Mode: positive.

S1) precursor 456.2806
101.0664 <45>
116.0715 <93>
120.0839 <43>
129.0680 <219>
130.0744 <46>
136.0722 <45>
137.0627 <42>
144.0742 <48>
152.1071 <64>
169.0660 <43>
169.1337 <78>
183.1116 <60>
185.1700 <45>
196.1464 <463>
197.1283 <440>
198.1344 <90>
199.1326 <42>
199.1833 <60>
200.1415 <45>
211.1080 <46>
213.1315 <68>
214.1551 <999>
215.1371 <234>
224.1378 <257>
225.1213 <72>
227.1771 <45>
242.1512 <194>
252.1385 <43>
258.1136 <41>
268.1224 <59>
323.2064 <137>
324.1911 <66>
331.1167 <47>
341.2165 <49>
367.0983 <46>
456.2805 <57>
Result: Tentatively Gln-Leu-Val-Pro, CC(C)CC(NC(=O)C(N)CCC(N)=O)C(=O)NC(C(=O)N1CCCC1C(=O)O)C(C)C or a related isomer (C21H37N5O6, [M+H]+). Likely class: Carboxylic acids and derivatives. (p = 0.50). Retention time: 2.7 min.
Candidates for C21H37N5O6 [M+H]+, with the chance of each: Gln-Leu-Val-Pro, CC(C)CC(NC(=O)C(N)CCC(N)=O)C(=O)NC(C(=O)N1CCCC1C(=O)O)C(C)C: 23%; CCC(C)C(NC(=O)C(N)CCC(N)=O)C(=O)NC(C(=O)N1CCCC1C(=O)O)C(C)C (in silico): 6%; other: 71%
Peaks: 116.0715: C5H10NO2+; 136.0722: C3H10N3O3+; 152.1071: C9H14NO+; 169.0660: C12H9O+; 169.1337: C9H17N2O+; 196.1464: C10H18N3O+; 211.1080: C10H15N2O3+; 214.1551: C10H20N3O2+; 225.1213: C6H17N4O5+; 227.1771: C12H23N2O2+; 242.1512: C11H20N3O3+; 324.1911: C11H26N5O6+; 456.2805: precursor

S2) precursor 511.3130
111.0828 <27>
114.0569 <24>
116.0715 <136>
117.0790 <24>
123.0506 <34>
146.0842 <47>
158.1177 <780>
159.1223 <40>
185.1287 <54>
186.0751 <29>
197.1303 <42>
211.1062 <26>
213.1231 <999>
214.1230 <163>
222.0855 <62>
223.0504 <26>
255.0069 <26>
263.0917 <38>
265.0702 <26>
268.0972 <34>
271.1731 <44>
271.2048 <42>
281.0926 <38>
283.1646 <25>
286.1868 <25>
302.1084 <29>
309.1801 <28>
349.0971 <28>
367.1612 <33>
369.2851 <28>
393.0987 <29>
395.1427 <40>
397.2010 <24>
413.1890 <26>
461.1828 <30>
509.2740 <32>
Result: Ion C25H43N4O7+, likely [M+H]+ of C25H42N4O7; structure open. Likely class: Polypeptides. (p = 0.89). Retention time: 3.3 min.
Peaks: 116.0715: C5H10NO2+; 158.1177: C8H16NO2+; 185.1287: C9H17N2O2+; 197.1303: C10H17N2O2+; 213.1231: C10H17N2O3+; 214.1230: C14H16NO+; 271.2048: C14H27N2O3+

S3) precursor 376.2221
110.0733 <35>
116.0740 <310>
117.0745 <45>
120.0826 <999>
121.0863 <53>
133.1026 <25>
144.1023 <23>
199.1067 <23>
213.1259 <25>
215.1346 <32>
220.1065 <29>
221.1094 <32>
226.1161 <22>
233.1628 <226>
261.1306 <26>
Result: Tentative composition C20H30N3O4+. A better scan would help confirm this. Some main peaks are unassigned, so the spectrum may be mixed. Retention time: 3.0 min.

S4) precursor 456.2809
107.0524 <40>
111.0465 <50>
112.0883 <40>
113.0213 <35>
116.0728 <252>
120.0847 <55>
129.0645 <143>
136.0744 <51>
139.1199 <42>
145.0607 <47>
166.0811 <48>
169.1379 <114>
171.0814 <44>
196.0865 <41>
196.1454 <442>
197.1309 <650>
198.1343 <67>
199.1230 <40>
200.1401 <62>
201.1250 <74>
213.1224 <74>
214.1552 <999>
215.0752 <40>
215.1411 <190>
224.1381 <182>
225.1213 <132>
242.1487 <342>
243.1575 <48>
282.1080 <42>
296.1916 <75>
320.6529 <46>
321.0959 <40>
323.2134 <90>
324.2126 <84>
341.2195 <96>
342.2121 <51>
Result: Tentatively Gln-Leu-Val-Pro, CC(C)CC(NC(=O)C(N)CCC(N)=O)C(=O)NC(C(=O)N1CCCC1C(=O)O)C(C)C or a related isomer (C21H37N5O6, [M+H]+). Likely class: Carboxylic acids and derivatives. (p = 0.51). Retention time: 2.8 min.
Candidates for C21H37N5O6 [M+H]+, with the chance of each: Gln-Leu-Val-Pro, CC(C)CC(NC(=O)C(N)CCC(N)=O)C(=O)NC(C(=O)N1CCCC1C(=O)O)C(C)C: 26%; CCC(C)C(NC(=O)C(N)CCC(N)=O)C(=O)NC(C(=O)N1CCCC1C(=O)O)C(C)C (in silico): 3%; other: 71%
Peaks: 112.0883: C5H10N3+; 145.0607: C5H9N2O3+; 171.0814: C12H11O+; 196.1454: C10H18N3O+; 199.1230: C13H15N2+; 200.1401: C9H18N3O2+; 201.1250: C9H17N2O3+; 214.1552: C10H20N3O2+; 215.1411: C10H19N2O3+; 225.1213: C6H17N4O5+; 242.1487: C6H20N5O5+; 282.1080: C12H16N3O5+; 324.2126: C13H30N3O6+; 341.2195: C16H29N4O4+

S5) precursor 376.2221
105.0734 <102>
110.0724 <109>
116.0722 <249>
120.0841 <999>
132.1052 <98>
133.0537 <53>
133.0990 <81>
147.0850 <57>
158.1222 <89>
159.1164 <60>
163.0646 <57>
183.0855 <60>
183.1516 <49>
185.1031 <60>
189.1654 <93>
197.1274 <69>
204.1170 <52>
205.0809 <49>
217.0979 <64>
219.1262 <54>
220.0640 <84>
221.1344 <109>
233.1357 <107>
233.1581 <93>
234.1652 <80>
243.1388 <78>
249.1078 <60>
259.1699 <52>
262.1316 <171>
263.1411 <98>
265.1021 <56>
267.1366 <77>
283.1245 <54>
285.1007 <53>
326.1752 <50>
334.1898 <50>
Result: Tentative composition C20H30N3O4+. Some main peaks are unassigned, so the spectrum may be mixed. Retention time: 3.1 min.

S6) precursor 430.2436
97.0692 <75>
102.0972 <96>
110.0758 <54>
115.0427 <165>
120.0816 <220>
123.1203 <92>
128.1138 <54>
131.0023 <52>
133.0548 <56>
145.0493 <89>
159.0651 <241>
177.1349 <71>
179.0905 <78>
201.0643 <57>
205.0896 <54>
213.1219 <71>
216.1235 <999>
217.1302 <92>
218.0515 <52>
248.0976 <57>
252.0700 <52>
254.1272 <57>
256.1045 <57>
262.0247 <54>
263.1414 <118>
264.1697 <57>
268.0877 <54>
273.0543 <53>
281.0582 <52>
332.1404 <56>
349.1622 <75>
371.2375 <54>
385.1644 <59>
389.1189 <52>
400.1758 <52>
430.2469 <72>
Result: Likely COC(=O)CCC(=O)OCCN1C(C)(C)CC(OC(=O)CCC(=O)OC)CC1(C)C (C21H35NO8, [M+H]+). A better scan would help confirm this. (p = 0.73). Retention time: 3.3 min.
Candidates for C21H35NO8 [M+H]+, with the chance of each: COC(=O)CCC(=O)OCCN1C(C)(C)CC(OC(=O)CCC(=O)OC)CC1(C)C: 73%; other: 27%
Peaks: 115.0427: C8H5N+•; 120.0816: C8H10N+; 145.0493: C6H9O4+ from *COC(=O)CCC(=O)OC; 159.0651: C7H11O4+ from *CCOC(=O)CCC(=O)OC; 216.1235: C10H18NO4+; 256.1045: C8H18NO8+; 430.2469: precursor

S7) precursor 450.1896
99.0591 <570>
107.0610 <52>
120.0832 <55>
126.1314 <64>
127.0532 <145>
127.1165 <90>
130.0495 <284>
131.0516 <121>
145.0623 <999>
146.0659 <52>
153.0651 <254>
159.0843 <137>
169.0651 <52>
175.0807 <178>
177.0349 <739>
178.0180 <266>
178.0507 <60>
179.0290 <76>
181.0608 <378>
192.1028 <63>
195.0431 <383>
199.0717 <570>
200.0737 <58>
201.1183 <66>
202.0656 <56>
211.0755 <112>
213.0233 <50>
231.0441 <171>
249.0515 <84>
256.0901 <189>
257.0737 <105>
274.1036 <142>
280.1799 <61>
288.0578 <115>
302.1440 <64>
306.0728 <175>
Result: Ion C18H32N3O8S+, likely [M+H]+ of C18H31N3O8S; structure open. A better scan would help confirm this. (p = 0.92). Retention time: 2.8 min.
Peaks: 107.0610: C6H7N2+; 130.0495: C5H8NO3+; 145.0623: C5H9N2O3+; 159.0843: C8H15OS+; 175.0807: C8H15O2S+; 178.0180: C5H8NO4S+; 178.0507: C9H8NO3+; 179.0290: C8H7N2OS+; 181.0608: C8H9N2O3+; 192.1028: C11H14NO2+; 199.0717: C8H11N2O4+; 213.0233: C9H9O4S+; 257.0737: C11H15NO4S+•; 302.1440: C14H24NO4S+

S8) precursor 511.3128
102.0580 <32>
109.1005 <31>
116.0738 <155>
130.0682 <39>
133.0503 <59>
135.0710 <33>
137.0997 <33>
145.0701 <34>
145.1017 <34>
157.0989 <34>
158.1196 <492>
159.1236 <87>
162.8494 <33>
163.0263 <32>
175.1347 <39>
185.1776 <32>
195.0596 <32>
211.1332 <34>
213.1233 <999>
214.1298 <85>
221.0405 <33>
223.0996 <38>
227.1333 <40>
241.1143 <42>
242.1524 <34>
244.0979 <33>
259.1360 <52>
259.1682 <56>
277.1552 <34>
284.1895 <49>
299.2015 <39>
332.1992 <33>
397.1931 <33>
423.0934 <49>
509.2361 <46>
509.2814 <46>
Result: Ion C25H43N4O7+, likely [M+H]+ of C25H42N4O7; structure open. Likely class: Polypeptides. (p = 0.87). Retention time: 3.3 min.
Peaks: 133.0503: C5H9O4+; 213.1233: C10H17N2O3+; 241.1143: C6H17N4O6+; 259.1360: C16H19O3+; 259.1682: C12H23N2O4+

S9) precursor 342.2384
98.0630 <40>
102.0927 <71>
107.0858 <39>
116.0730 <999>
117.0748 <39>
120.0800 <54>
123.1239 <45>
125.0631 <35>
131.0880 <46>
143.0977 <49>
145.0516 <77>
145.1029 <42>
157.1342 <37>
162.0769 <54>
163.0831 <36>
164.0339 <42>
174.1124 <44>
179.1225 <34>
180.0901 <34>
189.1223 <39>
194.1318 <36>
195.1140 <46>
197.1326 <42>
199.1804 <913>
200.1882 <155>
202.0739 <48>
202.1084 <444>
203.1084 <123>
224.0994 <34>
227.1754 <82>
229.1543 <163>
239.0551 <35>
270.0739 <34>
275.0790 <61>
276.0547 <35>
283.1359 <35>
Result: Ion C17H32N3O4+, likely [M+H]+ of C17H31N3O4; structure open. Likely class: Carboxylic acids and derivatives. (p = 0.92). Retention time: 2.8 min.
Candidates for C17H31N3O4 [M+H]+, with the chance of each: Ile-Ile-Pro, CCC(C)C(N)C(=O)NC(C(=O)N1CCCC1C(=O)O)C(C)CC: 20%; Ile-Leu-Pro, CCC(C)C(N)C(=O)NC(CC(C)C)C(=O)N1CCCC1C(=O)O: 18%; Leu-Ile-Pro, CCC(C)C(NC(=O)C(N)CC(C)C)C(=O)N1CCCC1C(=O)O: 8%; Leu-Leu-Pro, CC(C)CC(N)C(=O)NC(CC(C)C)C(=O)N1CCCC1C(=O)O: 6%; other: 48%
Peaks: 102.0927: C5H12NO+; 145.1029: C11H13+; 162.0769: C6H12NO4+; 174.1124: C8H16NO3+; 195.1140: C10H15N2O2+; 197.1326: C15H17+; 199.1804: C11H23N2O+; 202.1084: C9H16NO4+; 227.1754: C12H23N2O2+; 229.1543: C11H21N2O3+

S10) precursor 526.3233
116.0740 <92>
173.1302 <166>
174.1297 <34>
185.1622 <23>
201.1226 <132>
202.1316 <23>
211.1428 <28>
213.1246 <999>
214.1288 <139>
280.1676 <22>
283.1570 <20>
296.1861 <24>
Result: Tentative composition C25H44N5O7+. Likely class: Polypeptides. (p = 0.85). Retention time: 3.1 min.
Peaks: 173.1302: C8H17N2O2+; 213.1246: C10H17N2O3+

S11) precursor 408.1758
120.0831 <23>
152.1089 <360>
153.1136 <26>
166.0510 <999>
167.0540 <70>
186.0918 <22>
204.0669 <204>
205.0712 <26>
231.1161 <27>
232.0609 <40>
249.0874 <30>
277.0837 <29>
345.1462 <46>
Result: Tentative composition C19H26N3O7+. (p = 0.60). Retention time: 3.1 min.
Peaks: 166.0510: C8H8NO3+; 204.0669: C11H10NO3+; 232.0609: C12H10NO4+; 345.1462: C18H21N2O5+

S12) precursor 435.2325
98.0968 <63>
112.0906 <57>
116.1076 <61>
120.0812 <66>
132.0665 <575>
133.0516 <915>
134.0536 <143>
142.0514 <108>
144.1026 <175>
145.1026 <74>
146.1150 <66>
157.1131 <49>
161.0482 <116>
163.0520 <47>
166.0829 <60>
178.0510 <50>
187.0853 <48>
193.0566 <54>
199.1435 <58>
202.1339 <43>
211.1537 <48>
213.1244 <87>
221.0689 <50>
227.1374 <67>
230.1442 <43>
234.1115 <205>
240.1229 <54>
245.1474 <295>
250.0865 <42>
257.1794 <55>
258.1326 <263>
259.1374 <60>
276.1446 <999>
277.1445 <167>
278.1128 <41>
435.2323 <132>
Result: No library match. No confident formula. Fragments with one fitting formula: 145.1026 C11H13+, 142.0514 C6H8NO3+, 132.0665 C5H10NO3+, 120.0812 C8H10N+, 98.0968 C6H12N+. Retention time: 3.1 min.

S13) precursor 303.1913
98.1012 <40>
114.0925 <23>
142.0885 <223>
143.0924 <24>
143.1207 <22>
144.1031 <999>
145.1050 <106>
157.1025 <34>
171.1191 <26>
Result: Tentative composition C14H27N2O5+. Likely class: Carboxylic acids and derivatives. (p = 0.63). Retention time: 2.8 min.
Peaks: 144.1031: C7H14NO2+

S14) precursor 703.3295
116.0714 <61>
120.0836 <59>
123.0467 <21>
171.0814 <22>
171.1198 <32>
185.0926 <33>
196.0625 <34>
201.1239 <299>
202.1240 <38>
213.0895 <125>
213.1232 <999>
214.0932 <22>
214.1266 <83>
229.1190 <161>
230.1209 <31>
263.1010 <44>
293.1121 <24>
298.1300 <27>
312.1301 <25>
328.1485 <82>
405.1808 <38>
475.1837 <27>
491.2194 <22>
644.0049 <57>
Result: Ion C33H47N6O11+, likely [M+H]+ of C33H46N6O11; structure open. (p = 0.78). Retention time: 3.4 min.
Peaks: 116.0714: C5H10NO2+; 201.1239: C9H17N2O3+; 229.1190: C10H17N2O4+; 263.1010: C8H15N4O6+; 328.1485: C9H22N5O8+

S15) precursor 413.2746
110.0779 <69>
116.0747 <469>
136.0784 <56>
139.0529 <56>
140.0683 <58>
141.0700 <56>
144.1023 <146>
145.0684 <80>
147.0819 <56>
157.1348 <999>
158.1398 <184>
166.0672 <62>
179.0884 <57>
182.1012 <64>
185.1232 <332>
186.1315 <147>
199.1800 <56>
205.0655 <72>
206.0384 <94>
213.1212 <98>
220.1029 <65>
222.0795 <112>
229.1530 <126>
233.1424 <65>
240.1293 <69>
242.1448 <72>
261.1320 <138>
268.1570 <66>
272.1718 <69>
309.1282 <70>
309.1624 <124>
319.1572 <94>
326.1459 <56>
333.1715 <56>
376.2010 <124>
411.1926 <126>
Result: Tentative composition C20H37N4O5+. Retention time: 3.1 min.

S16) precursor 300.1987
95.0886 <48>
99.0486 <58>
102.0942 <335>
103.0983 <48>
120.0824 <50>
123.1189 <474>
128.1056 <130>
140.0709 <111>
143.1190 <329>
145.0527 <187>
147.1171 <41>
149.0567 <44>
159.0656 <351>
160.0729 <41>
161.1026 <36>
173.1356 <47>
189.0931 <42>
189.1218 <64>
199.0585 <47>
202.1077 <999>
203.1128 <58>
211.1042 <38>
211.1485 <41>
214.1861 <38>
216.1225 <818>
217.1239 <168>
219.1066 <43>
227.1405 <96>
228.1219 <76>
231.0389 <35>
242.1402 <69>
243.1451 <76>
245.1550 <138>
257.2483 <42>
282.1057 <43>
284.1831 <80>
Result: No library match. No confident formula. Fragments with one fitting formula: 120.0824 C8H10N+. Retention time: 3.0 min.

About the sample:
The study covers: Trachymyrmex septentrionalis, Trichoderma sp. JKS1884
Instrument: maXis
Extract: dichloromethane:methanol 2:1
Time: day 4
Material: fungus garden
Treatment: untreated (dry)
Study: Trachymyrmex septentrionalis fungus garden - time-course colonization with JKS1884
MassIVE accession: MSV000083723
